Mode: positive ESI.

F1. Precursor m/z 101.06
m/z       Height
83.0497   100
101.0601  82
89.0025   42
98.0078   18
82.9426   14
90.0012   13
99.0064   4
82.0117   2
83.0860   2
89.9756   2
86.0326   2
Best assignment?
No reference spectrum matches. No confident formula. Fragments with one fitting formula: 83.0497 C5H7O+. Retention time: 38 s.

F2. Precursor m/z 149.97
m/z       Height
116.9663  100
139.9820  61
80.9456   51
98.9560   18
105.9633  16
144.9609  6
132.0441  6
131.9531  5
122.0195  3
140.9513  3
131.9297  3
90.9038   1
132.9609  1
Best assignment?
Likely inorganic or metal-containing ion. Estimated probability 0.80. Retention time: 48 s.

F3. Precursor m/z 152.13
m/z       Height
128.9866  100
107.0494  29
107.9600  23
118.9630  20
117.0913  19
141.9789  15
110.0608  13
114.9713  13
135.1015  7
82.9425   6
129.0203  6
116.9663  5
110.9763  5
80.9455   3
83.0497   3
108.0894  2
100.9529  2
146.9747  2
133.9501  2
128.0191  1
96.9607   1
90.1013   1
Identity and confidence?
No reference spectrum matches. No confident formula. Fragments with one fitting formula: 135.1015 C6H15O3+. Retention time: 31 s.

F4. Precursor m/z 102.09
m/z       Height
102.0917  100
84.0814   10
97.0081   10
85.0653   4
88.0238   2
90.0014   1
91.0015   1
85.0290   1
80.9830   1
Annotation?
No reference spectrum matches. No confident formula. Fragments with one fitting formula: 85.0653 C5H9O+, 84.0814 C5H10N+. Retention time: 39 s.

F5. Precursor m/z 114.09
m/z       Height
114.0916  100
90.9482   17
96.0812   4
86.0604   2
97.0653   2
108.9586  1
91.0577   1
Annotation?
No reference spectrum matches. No confident formula. Fragments with one fitting formula: 97.0653 C6H9O+, 96.0812 C6H10N+, 86.0604 C4H8NO+. Retention time: 47 s.

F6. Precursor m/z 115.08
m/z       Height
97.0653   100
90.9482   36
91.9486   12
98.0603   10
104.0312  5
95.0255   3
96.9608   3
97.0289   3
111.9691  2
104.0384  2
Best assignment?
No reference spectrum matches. No confident formula. Retention time: 32 s.

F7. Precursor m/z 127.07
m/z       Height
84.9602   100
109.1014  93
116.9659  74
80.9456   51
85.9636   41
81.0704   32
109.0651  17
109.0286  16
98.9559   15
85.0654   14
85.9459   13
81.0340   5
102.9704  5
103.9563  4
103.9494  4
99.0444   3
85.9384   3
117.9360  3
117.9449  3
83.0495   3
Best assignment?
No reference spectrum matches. No confident formula. Retention time: 44 s.

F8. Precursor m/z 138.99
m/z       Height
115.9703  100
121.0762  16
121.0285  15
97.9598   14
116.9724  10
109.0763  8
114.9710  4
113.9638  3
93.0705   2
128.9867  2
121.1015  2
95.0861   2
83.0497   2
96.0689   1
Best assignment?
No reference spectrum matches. No confident formula. Retention time: 34 s.

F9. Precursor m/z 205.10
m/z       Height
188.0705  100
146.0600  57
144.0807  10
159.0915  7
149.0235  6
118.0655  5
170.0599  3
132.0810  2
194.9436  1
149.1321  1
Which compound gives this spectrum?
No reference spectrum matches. No confident formula. Retention time: 45 s.

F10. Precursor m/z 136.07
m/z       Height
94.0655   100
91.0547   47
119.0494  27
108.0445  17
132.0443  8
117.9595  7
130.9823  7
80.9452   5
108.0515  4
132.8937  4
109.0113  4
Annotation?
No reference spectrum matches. No confident formula. Retention time: 49 s.

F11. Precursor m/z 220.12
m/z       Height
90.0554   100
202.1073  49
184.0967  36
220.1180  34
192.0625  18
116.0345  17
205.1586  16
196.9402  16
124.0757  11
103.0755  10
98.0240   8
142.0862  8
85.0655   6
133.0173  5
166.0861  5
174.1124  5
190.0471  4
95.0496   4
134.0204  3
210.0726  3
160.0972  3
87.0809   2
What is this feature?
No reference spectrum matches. No confident formula. Fragments with one fitting formula: 116.0345 C4H6NO3+, 103.0755 C5H11O2+, 90.0554 C3H8NO2+. Retention time: 31 s.

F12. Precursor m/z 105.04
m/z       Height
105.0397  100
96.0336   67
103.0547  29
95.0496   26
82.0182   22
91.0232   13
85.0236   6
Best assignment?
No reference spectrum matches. No confident formula. Retention time: 32 s.

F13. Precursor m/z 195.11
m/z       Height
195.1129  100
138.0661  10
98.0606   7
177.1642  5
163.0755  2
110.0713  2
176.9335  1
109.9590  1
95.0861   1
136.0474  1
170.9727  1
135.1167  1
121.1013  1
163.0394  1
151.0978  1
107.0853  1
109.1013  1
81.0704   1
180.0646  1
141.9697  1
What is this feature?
Possibly a dimer of the ion at 98.0606. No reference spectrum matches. No confident formula. Fragments with one fitting formula: 138.0661 C6H8N3O+, 98.0606 C5H8NO+, 95.0861 C7H11+. Retention time: 38 s.

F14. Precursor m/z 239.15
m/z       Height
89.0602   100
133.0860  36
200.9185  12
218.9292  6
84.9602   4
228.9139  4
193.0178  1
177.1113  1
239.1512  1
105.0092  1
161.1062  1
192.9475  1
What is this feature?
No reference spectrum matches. No confident formula. Fragments with one fitting formula: 133.0860 C6H13O3+, 89.0602 C4H9O2+. Retention time: 41 s.

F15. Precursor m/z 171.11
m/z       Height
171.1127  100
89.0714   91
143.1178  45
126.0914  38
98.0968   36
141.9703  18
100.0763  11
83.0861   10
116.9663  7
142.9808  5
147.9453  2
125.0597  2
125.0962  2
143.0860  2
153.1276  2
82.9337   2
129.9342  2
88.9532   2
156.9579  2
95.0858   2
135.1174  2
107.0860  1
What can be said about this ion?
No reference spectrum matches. No confident formula. Fragments with one fitting formula: 89.0714 C3H9N2O+. Retention time: 38 s.

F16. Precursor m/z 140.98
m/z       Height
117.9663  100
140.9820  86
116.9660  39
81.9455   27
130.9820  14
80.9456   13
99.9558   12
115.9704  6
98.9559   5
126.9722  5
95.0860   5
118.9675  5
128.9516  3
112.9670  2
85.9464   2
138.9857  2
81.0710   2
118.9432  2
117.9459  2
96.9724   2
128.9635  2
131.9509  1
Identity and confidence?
Likely inorganic or metal-containing ion. Estimated probability 0.80. Retention time: 37 s.

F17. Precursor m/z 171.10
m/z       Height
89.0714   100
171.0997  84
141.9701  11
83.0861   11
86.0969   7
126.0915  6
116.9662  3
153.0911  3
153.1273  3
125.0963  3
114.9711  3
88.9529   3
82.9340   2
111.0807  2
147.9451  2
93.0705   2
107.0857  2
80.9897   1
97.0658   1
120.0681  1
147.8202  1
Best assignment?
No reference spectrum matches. No confident formula. Fragments with one fitting formula: 126.0915 C7H12NO+. Retention time: 50 s.

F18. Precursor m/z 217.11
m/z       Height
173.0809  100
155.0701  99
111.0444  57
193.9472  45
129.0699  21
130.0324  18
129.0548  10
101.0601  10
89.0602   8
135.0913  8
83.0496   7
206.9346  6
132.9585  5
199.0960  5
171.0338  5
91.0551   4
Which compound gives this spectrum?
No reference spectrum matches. No confident formula. Fragments with one fitting formula: 135.0913 C8H11N2+, 83.0496 C5H7O+. Retention time: 30 s.

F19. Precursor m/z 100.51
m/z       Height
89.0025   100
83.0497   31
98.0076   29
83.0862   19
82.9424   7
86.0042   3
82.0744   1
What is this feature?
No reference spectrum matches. No confident formula. Retention time: 35 s.

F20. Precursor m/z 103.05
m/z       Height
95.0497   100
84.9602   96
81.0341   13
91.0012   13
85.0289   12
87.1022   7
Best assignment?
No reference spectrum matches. No confident formula. Retention time: 29 s.

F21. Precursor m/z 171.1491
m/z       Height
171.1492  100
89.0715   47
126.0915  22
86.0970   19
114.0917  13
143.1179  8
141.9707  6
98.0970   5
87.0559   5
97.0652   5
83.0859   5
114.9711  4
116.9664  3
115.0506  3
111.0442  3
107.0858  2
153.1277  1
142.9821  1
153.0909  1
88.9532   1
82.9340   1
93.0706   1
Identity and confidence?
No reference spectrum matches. No confident formula. Fragments with one fitting formula: 126.0915 C7H12NO+, 89.0715 C3H9N2O+, 86.0970 C5H12N+. Retention time: 48 s.

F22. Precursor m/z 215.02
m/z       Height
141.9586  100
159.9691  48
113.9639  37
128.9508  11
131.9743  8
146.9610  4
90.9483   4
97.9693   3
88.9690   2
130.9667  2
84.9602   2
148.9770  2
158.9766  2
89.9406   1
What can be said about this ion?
Likely inorganic or metal-containing ion. Estimated probability 0.80. Retention time: 50 s.

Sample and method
Source: Streptomyces albus
MS platform: Q Exactive
Study design: Streptomyces albus J1074 was grown on ISP2 agar for 6 days and extracted with butanol and methanol. An uninoculated ISP2 agar extract serves as the medium blank for metabolite profiling.
Preparation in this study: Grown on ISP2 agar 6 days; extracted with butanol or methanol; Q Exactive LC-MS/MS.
Strain: J1074
Time: 6 days
Medium: ISP2 agar
Dataset: Streptomyces albus J1074
